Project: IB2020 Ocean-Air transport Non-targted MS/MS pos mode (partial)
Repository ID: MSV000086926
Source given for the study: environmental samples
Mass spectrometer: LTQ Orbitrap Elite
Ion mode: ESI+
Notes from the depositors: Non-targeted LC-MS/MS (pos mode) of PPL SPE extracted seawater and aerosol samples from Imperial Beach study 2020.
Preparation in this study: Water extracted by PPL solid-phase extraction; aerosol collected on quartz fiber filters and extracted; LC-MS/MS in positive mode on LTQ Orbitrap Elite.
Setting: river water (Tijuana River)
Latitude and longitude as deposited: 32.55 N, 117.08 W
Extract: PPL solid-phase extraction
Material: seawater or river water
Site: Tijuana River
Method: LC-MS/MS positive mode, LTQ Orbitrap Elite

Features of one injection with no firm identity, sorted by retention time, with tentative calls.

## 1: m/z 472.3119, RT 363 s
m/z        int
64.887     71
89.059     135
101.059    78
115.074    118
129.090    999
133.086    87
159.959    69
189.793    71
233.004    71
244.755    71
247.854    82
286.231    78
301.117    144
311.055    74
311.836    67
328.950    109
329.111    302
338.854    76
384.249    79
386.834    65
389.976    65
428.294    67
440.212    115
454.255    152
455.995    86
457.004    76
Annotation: C21H46NO10+; most likely C21H42O10 as [M+NH4]+. No structure assigned. A better scan would help confirm this. (p = 0.91)

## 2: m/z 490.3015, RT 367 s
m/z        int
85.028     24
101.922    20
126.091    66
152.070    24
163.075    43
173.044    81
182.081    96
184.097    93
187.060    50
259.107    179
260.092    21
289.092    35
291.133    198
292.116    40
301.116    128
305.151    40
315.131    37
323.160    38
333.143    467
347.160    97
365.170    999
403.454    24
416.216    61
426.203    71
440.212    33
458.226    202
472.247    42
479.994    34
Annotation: Ion formula probably C24H44NO9+. This ion alone may not settle the call.

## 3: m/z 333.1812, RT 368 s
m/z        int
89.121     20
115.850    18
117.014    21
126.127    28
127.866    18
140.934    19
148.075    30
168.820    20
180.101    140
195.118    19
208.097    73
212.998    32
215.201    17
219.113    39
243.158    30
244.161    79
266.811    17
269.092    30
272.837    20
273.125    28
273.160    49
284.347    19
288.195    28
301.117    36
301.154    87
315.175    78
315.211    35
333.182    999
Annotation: Neutral losses: CH4O to 301.154, C2H4O2 to 273.160. Low-mass fragments fit 126.127 C8H16N+.

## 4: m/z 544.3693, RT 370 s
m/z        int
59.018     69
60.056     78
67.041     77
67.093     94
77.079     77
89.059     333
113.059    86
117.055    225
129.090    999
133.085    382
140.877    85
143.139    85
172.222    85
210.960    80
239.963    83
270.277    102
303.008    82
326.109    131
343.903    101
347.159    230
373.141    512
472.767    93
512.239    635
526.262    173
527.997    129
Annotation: Ion formula probably C25H54NO11+. A better scan would help confirm this.

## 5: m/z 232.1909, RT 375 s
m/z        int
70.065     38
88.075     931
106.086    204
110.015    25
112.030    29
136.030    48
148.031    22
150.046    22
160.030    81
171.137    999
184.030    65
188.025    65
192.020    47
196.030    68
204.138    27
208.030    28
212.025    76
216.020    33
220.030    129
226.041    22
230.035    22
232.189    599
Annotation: C12H26NO3+; most likely C12H25NO3 as [M+H]+. No structure assigned. A better scan would help confirm this. (p = 0.88).
Chance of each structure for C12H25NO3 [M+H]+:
- N,N-bis(2-hydroxyethyl)octanamide, CCCCCCCC(=O)N(CCO)CCO 0.35
- none of these 0.65

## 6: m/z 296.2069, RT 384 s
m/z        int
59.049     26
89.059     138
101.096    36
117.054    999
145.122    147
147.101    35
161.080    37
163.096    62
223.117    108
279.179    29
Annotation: Tentatively methyl 2-[2-[2-(2-butoxyethoxy)ethoxy]ethoxy]acetate, CCCCOCCOCCOCCOCC(=O)OC (C13H26O6, [M+NH4]+). (p = 0.66).
Chance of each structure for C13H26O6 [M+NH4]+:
- methyl 2-[2-[2-(2-butoxyethoxy)ethoxy]ethoxy]acetate, CCCCOCCOCCOCCOCC(=O)OC 0.66
- none of these 0.34

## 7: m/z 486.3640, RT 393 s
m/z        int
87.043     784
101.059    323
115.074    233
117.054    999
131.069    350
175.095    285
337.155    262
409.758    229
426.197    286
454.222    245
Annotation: C23H52NO9+; most likely C23H48O9 as [M+NH4]+. No structure assigned. Likely class: Organooxygen compounds. A better scan would help confirm this. (p = 0.91).
Chance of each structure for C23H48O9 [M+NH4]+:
- CC(O)COC(C)COC(C)COC(C)COC(C)COC(C)COC(C)COCCO (in silico) 0.08
- CC(CO)OCC(C)OCC(C)OCC(C)OCC(C)OCC(C)OCC(C)OCCO (in silico) 0.03
- none of these 0.89

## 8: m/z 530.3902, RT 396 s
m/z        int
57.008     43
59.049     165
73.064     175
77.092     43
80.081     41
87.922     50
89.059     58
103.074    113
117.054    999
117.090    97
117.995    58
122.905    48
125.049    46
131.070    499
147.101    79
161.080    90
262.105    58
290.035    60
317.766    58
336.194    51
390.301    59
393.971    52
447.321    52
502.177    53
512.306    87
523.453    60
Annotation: C25H56NO10+; most likely C25H52O10 as [M+NH4]+. No structure assigned. (p = 0.87)

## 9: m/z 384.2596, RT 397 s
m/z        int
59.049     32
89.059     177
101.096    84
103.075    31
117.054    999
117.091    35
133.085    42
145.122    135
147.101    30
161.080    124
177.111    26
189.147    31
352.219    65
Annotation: Low-mass fragments fit 161.080 C7H13O4+, 145.122 C8H17O2+, 117.054 C5H9O3+, 101.096 C6H13O+, 89.059 C4H9O2+. Possible markers: 89.059 (polyethylene glycol unit). Formula candidates: C17H38NO8+ 0.53.

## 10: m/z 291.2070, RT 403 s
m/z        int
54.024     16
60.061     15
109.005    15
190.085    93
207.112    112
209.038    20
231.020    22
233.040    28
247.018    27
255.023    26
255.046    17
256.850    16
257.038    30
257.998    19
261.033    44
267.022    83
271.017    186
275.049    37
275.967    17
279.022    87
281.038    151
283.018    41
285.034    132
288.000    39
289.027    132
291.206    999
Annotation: Ion formula probably C17H27N2O2+.

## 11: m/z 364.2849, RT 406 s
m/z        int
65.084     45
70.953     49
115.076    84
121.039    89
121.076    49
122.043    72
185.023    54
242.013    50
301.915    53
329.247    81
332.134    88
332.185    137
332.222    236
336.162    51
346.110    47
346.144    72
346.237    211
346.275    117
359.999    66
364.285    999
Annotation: Neutral losses: H2O + NH3 to 329.247. Ion formula probably C22H38NO3+.

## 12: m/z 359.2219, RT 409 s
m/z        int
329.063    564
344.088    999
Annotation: Composition C22H31O4+; not identified further. A better scan would help confirm this.

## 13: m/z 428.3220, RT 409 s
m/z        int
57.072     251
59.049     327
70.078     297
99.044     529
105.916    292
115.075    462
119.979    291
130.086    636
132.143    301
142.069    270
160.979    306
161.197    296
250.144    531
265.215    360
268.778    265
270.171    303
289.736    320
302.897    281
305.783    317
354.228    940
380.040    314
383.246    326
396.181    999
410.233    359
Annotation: Composition C20H46NO8+; not identified further. A better scan would help confirm this.

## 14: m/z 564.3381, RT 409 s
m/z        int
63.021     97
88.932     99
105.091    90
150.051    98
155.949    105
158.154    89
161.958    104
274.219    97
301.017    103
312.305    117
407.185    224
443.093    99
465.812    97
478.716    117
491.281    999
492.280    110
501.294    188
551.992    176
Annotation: Ion formula probably C25H51NNaO11+. This ion alone may not settle the call.

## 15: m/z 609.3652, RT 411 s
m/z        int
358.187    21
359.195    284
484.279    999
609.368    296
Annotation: Ion formula probably C34H49N4O6+. Likely class: Tetrapyrroles and derivatives. (p = 0.66)

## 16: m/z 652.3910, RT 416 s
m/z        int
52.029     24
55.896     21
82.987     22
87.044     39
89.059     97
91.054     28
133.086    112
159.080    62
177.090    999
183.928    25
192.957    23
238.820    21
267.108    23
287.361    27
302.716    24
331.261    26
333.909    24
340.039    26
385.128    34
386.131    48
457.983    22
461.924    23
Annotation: Low-mass fragments fit 133.086 C6H13O3+, 89.059 C4H9O2+.

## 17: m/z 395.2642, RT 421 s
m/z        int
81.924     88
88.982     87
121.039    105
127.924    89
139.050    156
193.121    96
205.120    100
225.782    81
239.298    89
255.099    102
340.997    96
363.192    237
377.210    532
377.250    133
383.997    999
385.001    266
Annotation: Ion formula probably C19H39O8+. This ion alone may not settle the call.

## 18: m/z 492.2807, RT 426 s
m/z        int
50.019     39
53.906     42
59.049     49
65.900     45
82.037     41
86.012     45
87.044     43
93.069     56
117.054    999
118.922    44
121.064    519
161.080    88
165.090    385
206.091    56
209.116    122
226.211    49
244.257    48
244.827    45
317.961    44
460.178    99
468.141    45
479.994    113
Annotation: Tentatively COC(=O)COCCOCCOCCOCCOCCOCCOCCOc1ccccc1 (C23H38O10, [M+NH4]+). Likely class: Phenol ethers. (p = 0.61).
Chance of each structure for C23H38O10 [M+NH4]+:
- COC(=O)COCCOCCOCCOCCOCCOCCOCCOc1ccccc1 0.61
- O=C(O)CCOCCOCCOCCOCCOCCOCCOCCOc1ccccc1 0.04
- none of these 0.35

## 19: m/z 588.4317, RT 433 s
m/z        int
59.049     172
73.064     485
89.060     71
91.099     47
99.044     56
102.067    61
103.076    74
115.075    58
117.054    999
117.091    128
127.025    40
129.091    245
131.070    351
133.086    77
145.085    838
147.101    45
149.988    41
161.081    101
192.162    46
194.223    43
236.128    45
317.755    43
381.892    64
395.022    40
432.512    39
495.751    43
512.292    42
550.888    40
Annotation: C28H62NO11+; most likely C28H58O11 as [M+NH4]+. No structure assigned. (p = 0.85)
